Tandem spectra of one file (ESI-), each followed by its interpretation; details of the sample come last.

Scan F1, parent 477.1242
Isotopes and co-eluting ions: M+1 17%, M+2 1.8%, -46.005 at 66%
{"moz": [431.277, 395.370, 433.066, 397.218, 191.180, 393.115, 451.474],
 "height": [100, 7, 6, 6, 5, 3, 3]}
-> Tentative composition C19H25O14-. Another ion of the same compound would help confirm this. Some main peaks are unassigned, so the spectrum may be mixed. It comes off at 1804 s. Collision energy 35.

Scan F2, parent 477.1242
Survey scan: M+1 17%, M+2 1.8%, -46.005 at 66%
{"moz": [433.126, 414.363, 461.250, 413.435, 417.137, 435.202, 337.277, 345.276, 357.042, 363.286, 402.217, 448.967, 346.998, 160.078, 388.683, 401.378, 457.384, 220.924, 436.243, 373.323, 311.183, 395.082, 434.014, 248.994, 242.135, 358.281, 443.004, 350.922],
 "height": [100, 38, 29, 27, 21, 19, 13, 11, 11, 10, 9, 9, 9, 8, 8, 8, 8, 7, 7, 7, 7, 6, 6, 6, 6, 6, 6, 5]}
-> Tentative composition C19H25O14-. Another ion of the same compound would help confirm this. Some main peaks are unassigned, so the spectrum may be mixed. It comes off at 1805 s. Collision energy 35.

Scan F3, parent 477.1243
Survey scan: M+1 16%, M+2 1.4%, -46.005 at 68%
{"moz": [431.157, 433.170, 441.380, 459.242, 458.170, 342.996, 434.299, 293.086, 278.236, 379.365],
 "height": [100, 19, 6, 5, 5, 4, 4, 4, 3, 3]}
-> Tentative composition C19H25O14-. Another ion of the same compound would help confirm this. Some main peaks are unassigned, so the spectrum may be mixed. It comes off at 1807 s. Collision energy 35.

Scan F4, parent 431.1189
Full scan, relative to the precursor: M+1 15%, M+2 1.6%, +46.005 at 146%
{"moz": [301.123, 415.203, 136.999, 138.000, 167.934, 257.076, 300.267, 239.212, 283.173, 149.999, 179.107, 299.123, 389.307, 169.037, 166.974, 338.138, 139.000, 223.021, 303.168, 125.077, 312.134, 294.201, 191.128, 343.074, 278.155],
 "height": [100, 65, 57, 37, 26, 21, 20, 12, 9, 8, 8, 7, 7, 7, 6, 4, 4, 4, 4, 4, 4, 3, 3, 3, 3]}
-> Ion formula C18H23O12-; adduct and structure open. A better scan would help confirm this. Some main peaks are unassigned, so the spectrum may be mixed. It comes off at 1808 s. Collision energy 35.

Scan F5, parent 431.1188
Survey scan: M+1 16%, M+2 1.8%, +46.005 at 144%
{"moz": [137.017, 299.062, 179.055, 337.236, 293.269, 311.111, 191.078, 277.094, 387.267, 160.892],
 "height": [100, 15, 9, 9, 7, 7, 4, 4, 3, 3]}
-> Ion formula C18H23O12-; adduct and structure open. A better scan would help confirm this. Some main peaks are unassigned, so the spectrum may be mixed. It comes off at 1809 s. Collision energy 35.

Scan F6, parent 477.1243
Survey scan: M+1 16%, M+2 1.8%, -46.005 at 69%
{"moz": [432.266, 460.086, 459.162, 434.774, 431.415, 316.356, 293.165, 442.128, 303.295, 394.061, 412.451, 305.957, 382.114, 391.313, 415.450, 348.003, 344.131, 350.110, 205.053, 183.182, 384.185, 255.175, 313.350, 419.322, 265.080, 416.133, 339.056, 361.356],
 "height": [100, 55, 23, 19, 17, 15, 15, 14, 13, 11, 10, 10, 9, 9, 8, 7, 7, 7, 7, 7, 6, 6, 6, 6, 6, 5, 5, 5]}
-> Tentative composition C19H25O14-. Another ion of the same compound would help confirm this. Some main peaks are unassigned, so the spectrum may be mixed. It comes off at 1809 s. Collision energy 35.

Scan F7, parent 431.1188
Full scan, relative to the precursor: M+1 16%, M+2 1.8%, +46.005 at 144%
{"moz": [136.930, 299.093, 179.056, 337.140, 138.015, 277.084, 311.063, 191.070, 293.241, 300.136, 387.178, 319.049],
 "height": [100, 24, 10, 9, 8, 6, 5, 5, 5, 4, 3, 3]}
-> Ion formula C18H23O12-; adduct and structure open. A better scan would help confirm this. Some main peaks are unassigned, so the spectrum may be mixed. It comes off at 1809 s. Collision energy 35.

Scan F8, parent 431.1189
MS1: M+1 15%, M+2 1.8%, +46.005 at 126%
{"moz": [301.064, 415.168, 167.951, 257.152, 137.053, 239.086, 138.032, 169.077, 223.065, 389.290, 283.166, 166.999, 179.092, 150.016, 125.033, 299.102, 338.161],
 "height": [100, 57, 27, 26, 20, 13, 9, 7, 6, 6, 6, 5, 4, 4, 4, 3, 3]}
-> Ion formula C18H23O12-; adduct and structure open. A better scan would help confirm this. Some main peaks are unassigned, so the spectrum may be mixed. It comes off at 1811 s. Collision energy 35.

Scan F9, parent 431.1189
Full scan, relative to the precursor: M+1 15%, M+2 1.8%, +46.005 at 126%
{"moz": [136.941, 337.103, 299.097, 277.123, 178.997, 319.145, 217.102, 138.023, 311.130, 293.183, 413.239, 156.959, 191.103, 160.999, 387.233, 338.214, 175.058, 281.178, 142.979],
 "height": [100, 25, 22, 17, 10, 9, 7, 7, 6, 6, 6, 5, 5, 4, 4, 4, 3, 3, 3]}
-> Ion formula C18H23O12-; adduct and structure open. A better scan would help confirm this. Some main peaks are unassigned, so the spectrum may be mixed. It comes off at 1812 s. Collision energy 35.

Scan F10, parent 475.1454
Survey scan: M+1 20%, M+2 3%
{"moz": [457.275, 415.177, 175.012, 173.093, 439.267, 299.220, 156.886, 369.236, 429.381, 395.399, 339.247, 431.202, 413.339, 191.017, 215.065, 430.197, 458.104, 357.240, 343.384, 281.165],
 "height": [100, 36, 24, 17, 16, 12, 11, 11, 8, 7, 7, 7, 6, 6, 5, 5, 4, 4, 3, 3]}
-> Ion formula C20H27O13-; adduct and structure open. A better scan would help confirm this. Some main peaks are unassigned, so the spectrum may be mixed. It comes off at 1812 s. Collision energy 35.

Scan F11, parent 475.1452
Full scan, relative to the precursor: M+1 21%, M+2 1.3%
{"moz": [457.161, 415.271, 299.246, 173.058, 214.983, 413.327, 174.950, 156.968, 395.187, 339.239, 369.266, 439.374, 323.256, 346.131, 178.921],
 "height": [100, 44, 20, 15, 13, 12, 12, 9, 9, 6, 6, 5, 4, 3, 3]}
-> Ion formula C20H27O13-; adduct and structure open. A better scan would help confirm this. Some main peaks are unassigned, so the spectrum may be mixed. It comes off at 1813 s. Collision energy 35.

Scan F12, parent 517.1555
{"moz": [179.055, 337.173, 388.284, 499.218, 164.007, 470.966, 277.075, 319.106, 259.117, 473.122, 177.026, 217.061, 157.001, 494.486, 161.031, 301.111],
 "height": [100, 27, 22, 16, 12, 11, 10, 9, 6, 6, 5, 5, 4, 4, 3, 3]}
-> Tentative composition C22H29O14-. A better scan would help confirm this. The spectrum may be mixed. It comes off at 1819 s. Collision energy 35.

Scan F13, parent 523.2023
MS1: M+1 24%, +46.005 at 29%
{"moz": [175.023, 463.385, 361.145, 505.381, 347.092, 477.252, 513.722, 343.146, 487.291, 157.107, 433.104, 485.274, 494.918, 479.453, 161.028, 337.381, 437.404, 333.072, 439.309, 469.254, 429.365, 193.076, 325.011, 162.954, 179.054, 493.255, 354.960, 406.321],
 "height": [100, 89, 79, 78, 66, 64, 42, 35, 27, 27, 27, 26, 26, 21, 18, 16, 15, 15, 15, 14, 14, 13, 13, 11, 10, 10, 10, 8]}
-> Tentative composition C22H35O14-. Some main peaks are unassigned, so the spectrum may be mixed. It comes off at 1824 s. Collision energy 35.

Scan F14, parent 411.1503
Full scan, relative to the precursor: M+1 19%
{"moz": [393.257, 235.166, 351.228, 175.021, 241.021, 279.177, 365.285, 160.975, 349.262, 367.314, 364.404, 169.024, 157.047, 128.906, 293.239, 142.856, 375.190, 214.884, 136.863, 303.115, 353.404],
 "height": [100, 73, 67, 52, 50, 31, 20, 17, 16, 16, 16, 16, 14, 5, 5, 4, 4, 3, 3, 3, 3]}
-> Tentative composition C16H27O12-. Some main peaks are unassigned, so the spectrum may be mixed. It comes off at 1826 s. Collision energy 35.

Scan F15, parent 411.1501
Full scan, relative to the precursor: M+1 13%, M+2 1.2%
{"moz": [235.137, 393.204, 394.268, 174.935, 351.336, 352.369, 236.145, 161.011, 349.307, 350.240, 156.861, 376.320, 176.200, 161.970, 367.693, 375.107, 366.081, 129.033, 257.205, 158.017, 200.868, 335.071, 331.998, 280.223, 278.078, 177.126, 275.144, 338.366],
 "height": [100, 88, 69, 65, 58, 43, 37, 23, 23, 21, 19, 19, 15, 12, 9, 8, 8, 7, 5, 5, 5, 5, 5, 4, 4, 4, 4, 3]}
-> Ion formula C16H27O12-; adduct and structure open. A better scan would help confirm this. Some main peaks are unassigned, so the spectrum may be mixed. It comes off at 1831 s. Collision energy 35.

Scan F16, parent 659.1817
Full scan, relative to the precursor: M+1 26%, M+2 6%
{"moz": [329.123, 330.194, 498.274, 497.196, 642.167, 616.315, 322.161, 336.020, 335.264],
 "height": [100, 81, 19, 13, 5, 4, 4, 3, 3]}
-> Tentative composition C28H35O18-. A better scan would help confirm this. Some main peaks are unassigned, so the spectrum may be mixed. It comes off at 1832 s. Collision energy 35.

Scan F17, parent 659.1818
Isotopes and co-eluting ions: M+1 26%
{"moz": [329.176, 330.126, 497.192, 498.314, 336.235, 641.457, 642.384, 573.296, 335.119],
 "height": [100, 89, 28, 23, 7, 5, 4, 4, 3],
 "ann": ["C20H25O4-", "C22H18O3-•", "", "", "", "", "", "", ""]}
-> Tentative composition C28H35O18-. A better scan would help confirm this. Estimated probability 0.85. It comes off at 1833 s. Collision energy 35.

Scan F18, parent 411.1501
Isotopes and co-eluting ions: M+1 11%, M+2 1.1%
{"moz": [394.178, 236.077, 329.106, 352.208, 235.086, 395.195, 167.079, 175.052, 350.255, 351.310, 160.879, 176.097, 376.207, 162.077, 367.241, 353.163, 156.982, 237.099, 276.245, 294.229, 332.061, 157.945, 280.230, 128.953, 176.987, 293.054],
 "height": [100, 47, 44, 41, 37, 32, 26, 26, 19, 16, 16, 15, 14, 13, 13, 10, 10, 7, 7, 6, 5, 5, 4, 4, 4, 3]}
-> Ion formula C16H27O12-; adduct and structure open. A better scan would help confirm this. Some main peaks are unassigned, so the spectrum may be mixed. It comes off at 1839 s. Collision energy 35.

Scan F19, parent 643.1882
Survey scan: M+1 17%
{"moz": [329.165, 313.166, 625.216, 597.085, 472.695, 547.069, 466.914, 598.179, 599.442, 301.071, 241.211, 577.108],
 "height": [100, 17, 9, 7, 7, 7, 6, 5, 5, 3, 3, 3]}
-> Tentative formulas, best first: C41H27N2O6- (score 0.16, explains 40%). It comes off at 1841 s. Collision energy 35.

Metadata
Listed for the study as a whole: Petroselinum crispum, blank sample
Acquired on: LTQ-FT (Thermo Fisher Scientific)
Sample: cultivar: Paramount; treatment: cultivation shelf grown; organism: Petroselinum crispum; tissue: root
Data set: LC-MS analysis of parsley
